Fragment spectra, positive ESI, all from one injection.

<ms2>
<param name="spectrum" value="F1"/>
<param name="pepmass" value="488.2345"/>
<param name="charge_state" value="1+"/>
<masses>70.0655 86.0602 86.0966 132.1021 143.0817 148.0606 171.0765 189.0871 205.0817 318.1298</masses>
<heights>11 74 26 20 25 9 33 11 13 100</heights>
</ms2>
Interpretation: Ion C20H34N5O9+, likely [M+H]+ of C20H33N5O9; structure open. A better scan would help confirm this. Confidence 0.81. tR 0.7 min.
Fragment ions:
  m/z 70.0655 C4H8N+
  m/z 86.0602 C4H8NO+
  m/z 86.0966 C5H12N+
  m/z 132.1021 C6H14NO2+
  m/z 143.0817 C6H11N2O2+
  m/z 148.0606 C5H10NO4+
  m/z 171.0765 C7H11N2O3+
  m/z 189.0871 C7H13N2O4+
  m/z 205.0817 C7H13N2O5+
  m/z 318.1298 C12H20N3O7+
Ranked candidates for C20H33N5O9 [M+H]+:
  0.33 CC(C)CC(NC(=O)CN)C(=O)N1CC(O)CC1C(=O)NCC(=O)NC(CCC(=O)O)C(=O)O
  0.04 CCC(C)C(NC(=O)CN)C(=O)N1CC(O)CC1C(=O)NCC(=O)NC(CCC(=O)O)C(=O)O (in silico)
  0.63 not listed

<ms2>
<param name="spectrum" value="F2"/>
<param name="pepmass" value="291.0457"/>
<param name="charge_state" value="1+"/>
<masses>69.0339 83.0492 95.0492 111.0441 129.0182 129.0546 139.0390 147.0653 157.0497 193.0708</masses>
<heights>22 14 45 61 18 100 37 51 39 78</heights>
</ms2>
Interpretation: Low-mass fragments fit 147.0653 C6H11O4+, 139.0390 C7H7O3+, 129.0546 C6H9O3+, 129.0182 C5H5O4+, 111.0441 C6H7O2+, 95.0492 C6H7O+, 83.0492 C5H7O+, 69.0339 C4H5O+. tR 0.7 min.

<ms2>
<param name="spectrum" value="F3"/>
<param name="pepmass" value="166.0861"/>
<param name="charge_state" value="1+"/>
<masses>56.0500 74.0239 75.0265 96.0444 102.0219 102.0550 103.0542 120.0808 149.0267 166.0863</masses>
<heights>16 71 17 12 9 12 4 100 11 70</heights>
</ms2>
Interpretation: [M+H]+ of C9H11NO2, probably Phenylalanine, NC(Cc1ccccc1)C(=O)O. Confidence 0.83. tR 0.6 min.
Fragment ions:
  m/z 56.0500 C3H6N+
  m/z 74.0239 C2H4NO2+ (C7H8 lost)
  m/z 96.0444 C5H6NO+ (C4H6O lost)
  m/z 102.0550 C4H8NO2+ (C5H4 lost)
  m/z 120.0808 C8H10N+ phenylalanine immonium
  m/z 166.0863 precursor
Ranked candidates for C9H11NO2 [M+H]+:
  0.83 Phenylalanine, NC(Cc1ccccc1)C(=O)O
  0.17 not listed

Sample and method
Organism: Paenibacillus polymyxa
MS platform: Q Exactive
Preparation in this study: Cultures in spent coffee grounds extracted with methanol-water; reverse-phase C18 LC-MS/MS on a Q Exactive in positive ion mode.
Run details: method: C18 positive mode Q Exactive; material: spent coffee grounds; treatment: inoculated with Paenibacillus; time: 6 days; extract: methanol-water 1:1
Data set: Paenibacillus in spent coffee grounds
Keywords: Paenibacillus, Coffee, Food
